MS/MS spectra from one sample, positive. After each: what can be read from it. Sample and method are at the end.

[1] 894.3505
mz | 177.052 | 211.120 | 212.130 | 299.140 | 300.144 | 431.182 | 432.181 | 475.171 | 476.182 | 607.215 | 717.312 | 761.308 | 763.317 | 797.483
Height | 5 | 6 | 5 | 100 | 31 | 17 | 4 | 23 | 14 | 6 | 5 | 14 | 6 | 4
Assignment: Ion C44H53N4O16+, likely [M+H]+ of C44H52N4O16; structure open. What was isolated is the M+1 isotope of that ion. Eluted at 4.4 min.

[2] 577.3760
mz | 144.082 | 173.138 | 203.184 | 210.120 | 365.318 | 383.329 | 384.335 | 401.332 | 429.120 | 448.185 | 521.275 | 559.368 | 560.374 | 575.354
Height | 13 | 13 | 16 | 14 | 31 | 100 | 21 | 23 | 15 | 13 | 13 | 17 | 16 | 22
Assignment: Best ion formula, uncertain: C33H53O8+. Much of the strong signal is not assigned to this ion. Eluted at 4.8 min.

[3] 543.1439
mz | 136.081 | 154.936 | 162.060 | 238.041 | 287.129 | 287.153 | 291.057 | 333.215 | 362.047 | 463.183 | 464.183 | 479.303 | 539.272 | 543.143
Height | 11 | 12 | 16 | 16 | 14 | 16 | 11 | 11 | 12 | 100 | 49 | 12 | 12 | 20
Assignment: Best ion formula, uncertain: C24H28N2NaO9S+. This ion alone may not settle the call. Eluted at 3.1 min.
Peak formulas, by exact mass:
- 543.143 C24H28N2NaO9S+ precursor
- 463.183 C24H28N2NaO6+

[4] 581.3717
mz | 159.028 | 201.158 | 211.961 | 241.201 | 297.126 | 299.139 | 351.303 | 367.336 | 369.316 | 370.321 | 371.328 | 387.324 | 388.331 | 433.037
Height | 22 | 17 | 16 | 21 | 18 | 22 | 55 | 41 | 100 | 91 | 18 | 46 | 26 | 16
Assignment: Best ion formula, uncertain: C32H53O9+. Likely class: Steroids and steroid derivatives. Eluted at 5.3 min.
Peak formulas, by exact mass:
- 387.324 C26H43O2+
- 370.321 C26H42O+•
- 369.316 C26H41O+
- 367.336 C27H43+
- 351.303 C26H39+
- 297.126 C22H17O+

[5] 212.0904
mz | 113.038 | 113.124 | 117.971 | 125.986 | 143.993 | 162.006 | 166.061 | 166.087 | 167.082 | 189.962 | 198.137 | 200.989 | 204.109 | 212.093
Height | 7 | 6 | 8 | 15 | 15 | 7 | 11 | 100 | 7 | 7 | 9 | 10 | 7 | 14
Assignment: No confident formula. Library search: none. Eluted at 1.1 min.

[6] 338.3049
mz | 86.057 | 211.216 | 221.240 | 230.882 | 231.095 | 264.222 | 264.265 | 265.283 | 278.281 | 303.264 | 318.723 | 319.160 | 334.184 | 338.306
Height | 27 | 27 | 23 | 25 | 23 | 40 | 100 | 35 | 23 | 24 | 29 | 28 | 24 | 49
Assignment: Best ion formula, uncertain: C21H40NO2+. This scan alone may not settle the call. Eluted at 6.5 min.

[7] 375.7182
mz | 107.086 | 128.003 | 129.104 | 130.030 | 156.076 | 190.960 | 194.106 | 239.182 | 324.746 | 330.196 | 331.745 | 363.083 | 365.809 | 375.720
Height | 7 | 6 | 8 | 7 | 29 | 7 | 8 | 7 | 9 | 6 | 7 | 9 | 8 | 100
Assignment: Fragments with one fitting formula: 156.076 C6H10N3O2+, 107.086 C8H11+. No confident formula. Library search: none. Eluted at 2.4 min.

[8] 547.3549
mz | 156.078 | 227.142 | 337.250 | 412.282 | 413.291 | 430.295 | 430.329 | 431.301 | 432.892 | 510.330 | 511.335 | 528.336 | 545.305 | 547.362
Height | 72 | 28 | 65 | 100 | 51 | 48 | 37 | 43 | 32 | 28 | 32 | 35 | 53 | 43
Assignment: Losses from the precursor: 2 H2O to 511.335. No confident formula. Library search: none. Eluted at 3.7 min.

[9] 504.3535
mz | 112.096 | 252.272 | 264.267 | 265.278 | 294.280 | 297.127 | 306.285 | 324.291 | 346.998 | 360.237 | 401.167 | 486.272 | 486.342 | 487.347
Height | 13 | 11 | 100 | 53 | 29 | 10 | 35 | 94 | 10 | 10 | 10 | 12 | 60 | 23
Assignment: Tentatively the lipid HexCer 20:1;O2 (C26H49NO8, [M+H]+). Eluted at 5.5 min.
Peak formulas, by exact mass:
- 486.342 C26H48NO7+
- 360.237 C18H34NO6+
- 324.291 C20H38NO2+
- 294.280 C19H36NO+
- 264.267 C18H34N+

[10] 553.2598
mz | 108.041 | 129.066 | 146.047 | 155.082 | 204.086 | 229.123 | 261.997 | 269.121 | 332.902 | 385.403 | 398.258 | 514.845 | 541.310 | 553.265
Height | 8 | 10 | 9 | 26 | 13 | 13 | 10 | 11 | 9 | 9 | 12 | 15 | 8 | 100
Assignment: Fragments with one fitting formula: 129.066 C5H9N2O2+. No confident formula. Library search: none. Eluted at 0.6 min.

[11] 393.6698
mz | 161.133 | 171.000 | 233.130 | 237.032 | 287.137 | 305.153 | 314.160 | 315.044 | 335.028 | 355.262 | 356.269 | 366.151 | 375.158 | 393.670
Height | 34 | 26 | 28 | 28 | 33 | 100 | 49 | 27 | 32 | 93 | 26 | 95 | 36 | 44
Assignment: Fragments with one fitting formula: 161.133 C12H17+. No confident formula. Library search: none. Eluted at 3.9 min.

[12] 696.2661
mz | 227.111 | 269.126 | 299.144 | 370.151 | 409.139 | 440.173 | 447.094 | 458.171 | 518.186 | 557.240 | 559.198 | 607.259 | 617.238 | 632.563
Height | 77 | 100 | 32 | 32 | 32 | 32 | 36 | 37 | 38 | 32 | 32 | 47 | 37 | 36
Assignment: Formula candidates: C36H42NO13+ 0.10. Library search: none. Eluted at 5.1 min.

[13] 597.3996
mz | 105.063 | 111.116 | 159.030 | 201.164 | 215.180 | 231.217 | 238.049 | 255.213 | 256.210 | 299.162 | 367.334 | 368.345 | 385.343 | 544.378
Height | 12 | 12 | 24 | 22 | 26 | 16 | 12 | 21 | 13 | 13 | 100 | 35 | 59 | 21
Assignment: Ion C33H57O9+, likely [M+H]+ of C33H56O9; structure open. Likely class: Steroids and steroid derivatives. This scan alone may not settle the call. Eluted at 5.2 min.
Peak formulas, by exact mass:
- 544.378 C33H52O6+•
- 368.345 C27H44+•
- 367.334 C27H43+
- 215.180 C16H23+
- 201.164 C15H21+
- 111.116 C8H15+

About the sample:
Source: Homo sapiens
Instrument: impact
This injection: clinical group: healthy; extract: ethanol-water (9:1); material: feces; time: day 2; method: C18 reverse phase, ESI positive, Maxis Impact HD
Title: Malawi Legume Study
